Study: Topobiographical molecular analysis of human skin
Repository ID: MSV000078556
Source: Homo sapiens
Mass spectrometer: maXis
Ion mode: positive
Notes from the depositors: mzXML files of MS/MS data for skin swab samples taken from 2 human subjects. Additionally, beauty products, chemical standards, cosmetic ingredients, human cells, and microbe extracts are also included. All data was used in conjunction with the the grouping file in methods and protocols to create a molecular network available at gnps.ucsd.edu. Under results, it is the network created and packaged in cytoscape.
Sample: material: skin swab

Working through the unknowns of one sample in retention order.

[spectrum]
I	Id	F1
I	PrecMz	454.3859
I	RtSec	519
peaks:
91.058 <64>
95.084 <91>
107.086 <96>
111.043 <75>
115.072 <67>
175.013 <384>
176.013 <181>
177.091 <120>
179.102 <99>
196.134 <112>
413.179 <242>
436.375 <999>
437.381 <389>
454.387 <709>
Ion formula probably C27H52NO4+. This scan alone may not settle the call. Confidence 0.70.
Annotated peaks: 95.084 C7H11+ | 107.086 C8H11+ | 111.043 C6H7O2+ | 177.091 C11H13O2+ | 196.134 C11H18NO2+ | 436.375 C27H50NO3+ (H2O lost) | 454.387 C27H52NO4+ (precursor)

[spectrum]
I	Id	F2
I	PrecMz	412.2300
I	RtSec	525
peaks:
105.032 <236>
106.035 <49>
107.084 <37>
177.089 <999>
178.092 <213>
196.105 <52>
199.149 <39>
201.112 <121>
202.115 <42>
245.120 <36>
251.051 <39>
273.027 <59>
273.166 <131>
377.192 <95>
Ion C21H34NO7+, likely [M+NH4]+ of C21H30O7; structure open. Confidence 0.75.
Annotated peaks: 105.032 C7H5O+ | 177.089 C11H13O2+ | 201.112 C10H17O4+ | 273.166 C14H25O5+ | 377.192 C21H29O6+ (H2O + NH3 lost)

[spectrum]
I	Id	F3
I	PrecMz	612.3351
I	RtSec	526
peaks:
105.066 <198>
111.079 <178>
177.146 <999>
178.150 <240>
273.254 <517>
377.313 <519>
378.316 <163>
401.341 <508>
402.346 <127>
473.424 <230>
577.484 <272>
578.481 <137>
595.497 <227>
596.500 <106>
Ion formula probably C31H50NO11+. This scan alone may not settle the call. Confidence 0.77.
Annotated peaks: 111.079 C7H11O+ | 177.146 C9H21O3+ | 273.254 C20H33+ | 401.341 C27H45O2+

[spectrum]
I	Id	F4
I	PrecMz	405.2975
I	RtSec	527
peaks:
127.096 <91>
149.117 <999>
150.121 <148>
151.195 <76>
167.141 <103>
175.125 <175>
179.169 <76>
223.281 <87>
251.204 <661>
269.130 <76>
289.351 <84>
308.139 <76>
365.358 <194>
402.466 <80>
Ion formula probably C25H41O4+. This scan alone may not settle the call. Some main peaks are unassigned, so the spectrum may be mixed.

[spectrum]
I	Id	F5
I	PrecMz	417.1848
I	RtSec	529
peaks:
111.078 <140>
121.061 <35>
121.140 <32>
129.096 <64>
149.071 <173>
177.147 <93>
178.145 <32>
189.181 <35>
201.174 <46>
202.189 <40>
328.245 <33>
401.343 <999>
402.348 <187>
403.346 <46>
Ion formula probably C21H30NaO7+. This ion alone may not settle the call.

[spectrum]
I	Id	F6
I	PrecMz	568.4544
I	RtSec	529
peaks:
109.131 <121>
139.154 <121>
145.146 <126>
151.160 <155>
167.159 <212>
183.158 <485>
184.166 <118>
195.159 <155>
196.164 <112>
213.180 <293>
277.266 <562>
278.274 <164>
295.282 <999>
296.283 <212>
Ion formula C33H62NO6+; adduct and structure open. This scan alone may not settle the call. Some main peaks are unassigned, so the spectrum may be mixed.

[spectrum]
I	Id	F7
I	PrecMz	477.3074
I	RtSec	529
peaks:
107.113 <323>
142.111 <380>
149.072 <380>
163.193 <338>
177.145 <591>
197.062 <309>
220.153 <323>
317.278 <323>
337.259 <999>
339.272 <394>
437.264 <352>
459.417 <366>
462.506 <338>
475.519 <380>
Ion formula probably C26H47NaO4P+. This scan alone may not settle the call.

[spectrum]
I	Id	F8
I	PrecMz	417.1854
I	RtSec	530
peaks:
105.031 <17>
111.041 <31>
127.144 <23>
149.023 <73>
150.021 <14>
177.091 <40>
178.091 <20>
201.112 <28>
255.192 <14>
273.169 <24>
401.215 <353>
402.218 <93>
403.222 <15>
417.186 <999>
Ion formula probably C21H30NaO7+. This ion alone may not settle the call.

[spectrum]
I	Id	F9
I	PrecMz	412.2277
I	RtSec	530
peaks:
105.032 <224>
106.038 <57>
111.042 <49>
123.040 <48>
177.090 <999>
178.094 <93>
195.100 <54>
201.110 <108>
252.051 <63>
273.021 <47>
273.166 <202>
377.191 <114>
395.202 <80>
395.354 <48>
Ion C21H34NO7+, likely [M+NH4]+ of C21H30O7; structure open. Confidence 0.75.
Annotated peaks: 105.032 C7H5O+ | 111.042 C6H7O2+ | 177.090 C11H13O2+ | 195.100 C11H15O3+ | 201.110 C10H17O4+ | 273.166 C14H25O5+ | 377.191 C21H29O6+ (H2O + NH3 lost) | 395.202 C21H31O7+ (NH3 lost)

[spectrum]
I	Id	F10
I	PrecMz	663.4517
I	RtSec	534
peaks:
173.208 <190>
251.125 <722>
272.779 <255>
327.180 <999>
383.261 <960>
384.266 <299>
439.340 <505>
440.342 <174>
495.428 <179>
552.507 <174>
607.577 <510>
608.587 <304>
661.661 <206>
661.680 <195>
Ion formula probably C42H64O4P+. This scan alone may not settle the call.

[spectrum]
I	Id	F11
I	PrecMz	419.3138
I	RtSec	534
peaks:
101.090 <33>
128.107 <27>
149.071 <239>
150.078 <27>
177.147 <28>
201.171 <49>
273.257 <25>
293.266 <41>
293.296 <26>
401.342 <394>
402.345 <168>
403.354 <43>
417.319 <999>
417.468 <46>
Ion formula probably C26H43O4+. This scan alone may not settle the call. Some main peaks are unassigned, so the spectrum may be mixed.

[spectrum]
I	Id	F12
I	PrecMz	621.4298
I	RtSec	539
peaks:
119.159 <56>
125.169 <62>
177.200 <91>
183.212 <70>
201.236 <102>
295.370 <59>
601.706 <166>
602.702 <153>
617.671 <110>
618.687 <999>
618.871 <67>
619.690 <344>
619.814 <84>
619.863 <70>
Ion formula C34H62NaO8+; adduct and structure open. This ion alone may not settle the call.

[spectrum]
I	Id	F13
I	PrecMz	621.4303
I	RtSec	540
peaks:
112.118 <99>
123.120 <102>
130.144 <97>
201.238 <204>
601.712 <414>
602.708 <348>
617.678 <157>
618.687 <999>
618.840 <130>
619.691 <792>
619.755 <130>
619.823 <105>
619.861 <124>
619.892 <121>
Ion formula probably C34H62NaO8+. This ion alone may not settle the call.

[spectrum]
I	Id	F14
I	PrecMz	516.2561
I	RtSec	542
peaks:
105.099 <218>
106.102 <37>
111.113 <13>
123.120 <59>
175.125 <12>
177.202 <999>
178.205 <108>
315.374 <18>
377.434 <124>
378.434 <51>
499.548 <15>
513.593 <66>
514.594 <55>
Ion formula probably C28H38NO8+. This scan alone may not settle the call. Some main peaks are unassigned, so the spectrum may be mixed.

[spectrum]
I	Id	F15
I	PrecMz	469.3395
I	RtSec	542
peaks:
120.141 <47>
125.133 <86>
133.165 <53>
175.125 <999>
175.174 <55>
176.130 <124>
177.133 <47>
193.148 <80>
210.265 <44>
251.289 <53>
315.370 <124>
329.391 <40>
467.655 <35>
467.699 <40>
Ion C27H50O4P+, likely [M+H]+ of C27H49O4P; structure open. This scan alone may not settle the call. Confidence 0.70.
Candidates for C27H49O4P [M+H]+, with the chance of each: CC(C)CCCCCCCCOP(=O)(OCCCCCCCC(C)C)Oc1ccccc1 (in silico) (8%) | CCCCCCCCCCCOP(=O)(OCCCCCCCCCC)Oc1ccccc1 (in silico) (4%) | other (88%)
Annotated peaks: 125.133 C9H17+

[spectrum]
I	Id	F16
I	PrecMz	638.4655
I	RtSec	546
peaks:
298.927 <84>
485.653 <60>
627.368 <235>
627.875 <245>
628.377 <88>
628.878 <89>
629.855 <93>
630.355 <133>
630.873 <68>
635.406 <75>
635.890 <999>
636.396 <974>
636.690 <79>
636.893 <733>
Ion formula probably C34H65NNaO8+. This ion alone may not settle the call. Some main peaks are unassigned, so the spectrum may be mixed.

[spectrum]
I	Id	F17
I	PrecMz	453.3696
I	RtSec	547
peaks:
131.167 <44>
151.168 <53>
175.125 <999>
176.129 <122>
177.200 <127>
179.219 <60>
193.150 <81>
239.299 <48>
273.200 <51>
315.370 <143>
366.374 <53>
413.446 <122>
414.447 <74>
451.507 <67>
Ion formula probably C31H49O2+. This scan alone may not settle the call. Some main peaks are unassigned, so the spectrum may be mixed.

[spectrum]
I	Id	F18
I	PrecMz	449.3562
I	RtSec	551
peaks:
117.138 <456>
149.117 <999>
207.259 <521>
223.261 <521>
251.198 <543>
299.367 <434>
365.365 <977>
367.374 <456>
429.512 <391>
Ion formula C26H50NaO4+; adduct and structure open. This ion alone may not settle the call.

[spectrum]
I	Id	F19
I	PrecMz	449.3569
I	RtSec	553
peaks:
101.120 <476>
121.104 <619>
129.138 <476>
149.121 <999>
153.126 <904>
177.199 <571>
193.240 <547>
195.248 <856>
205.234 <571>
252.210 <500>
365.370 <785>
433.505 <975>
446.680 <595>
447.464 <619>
Ion formula C26H50NaO4+; adduct and structure open. This ion alone may not settle the call. Some main peaks are unassigned, so the spectrum may be mixed.

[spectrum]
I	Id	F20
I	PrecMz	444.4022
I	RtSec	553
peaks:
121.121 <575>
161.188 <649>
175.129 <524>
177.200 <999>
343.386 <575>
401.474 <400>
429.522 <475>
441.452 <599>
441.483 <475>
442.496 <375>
Ion formula C26H54NO4+; adduct and structure open. This scan alone may not settle the call. Some main peaks are unassigned, so the spectrum may be mixed.

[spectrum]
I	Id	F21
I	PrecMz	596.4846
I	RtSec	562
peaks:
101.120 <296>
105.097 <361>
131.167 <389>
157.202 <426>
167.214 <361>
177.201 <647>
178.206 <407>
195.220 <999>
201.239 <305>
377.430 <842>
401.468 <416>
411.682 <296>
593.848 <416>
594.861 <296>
Ion formula probably C35H66NO6+. This scan alone may not settle the call. Some main peaks are unassigned, so the spectrum may be mixed.

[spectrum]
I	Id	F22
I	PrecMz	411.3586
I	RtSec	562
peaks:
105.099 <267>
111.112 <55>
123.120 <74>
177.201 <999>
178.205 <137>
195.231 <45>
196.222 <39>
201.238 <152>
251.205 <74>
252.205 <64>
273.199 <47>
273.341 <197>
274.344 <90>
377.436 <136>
Ion formula probably C29H47O+. May be an in-source fragment. Some main peaks are unassigned, so the spectrum may be mixed.

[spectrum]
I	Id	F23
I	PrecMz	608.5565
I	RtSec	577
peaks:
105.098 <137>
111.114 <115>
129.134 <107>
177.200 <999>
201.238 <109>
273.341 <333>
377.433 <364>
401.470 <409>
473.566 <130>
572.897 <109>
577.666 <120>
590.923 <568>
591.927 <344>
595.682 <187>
Ion formula probably C38H74NO4+. This scan alone may not settle the call. Some main peaks are unassigned, so the spectrum may be mixed.

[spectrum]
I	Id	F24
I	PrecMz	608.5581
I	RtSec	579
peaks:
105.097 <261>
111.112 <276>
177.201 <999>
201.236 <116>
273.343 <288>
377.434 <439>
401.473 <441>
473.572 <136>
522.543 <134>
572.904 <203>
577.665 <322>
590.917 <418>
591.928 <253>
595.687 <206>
Ion formula probably C38H74NO4+. This scan alone may not settle the call. Some main peaks are unassigned, so the spectrum may be mixed.

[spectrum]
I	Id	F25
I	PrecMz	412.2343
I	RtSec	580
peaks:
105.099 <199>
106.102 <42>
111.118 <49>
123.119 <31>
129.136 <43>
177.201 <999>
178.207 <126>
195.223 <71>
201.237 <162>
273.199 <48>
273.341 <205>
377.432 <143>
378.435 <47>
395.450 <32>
Ion formula probably C21H34NO7+. This scan alone may not settle the call. Some main peaks are unassigned, so the spectrum may be mixed.

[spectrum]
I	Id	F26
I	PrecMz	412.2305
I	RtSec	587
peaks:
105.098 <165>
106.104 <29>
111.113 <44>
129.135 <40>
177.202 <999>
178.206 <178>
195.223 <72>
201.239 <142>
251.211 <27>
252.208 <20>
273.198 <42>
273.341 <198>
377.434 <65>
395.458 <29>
Ion formula probably C21H34NO7+. This scan alone may not settle the call. Some main peaks are unassigned, so the spectrum may be mixed.

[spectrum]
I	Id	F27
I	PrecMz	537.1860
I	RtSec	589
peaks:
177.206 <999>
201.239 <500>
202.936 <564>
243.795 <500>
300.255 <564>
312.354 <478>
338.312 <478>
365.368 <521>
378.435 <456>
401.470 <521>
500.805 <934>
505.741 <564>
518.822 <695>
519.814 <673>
Ion formula probably C28H34KO8+. This ion alone may not settle the call.
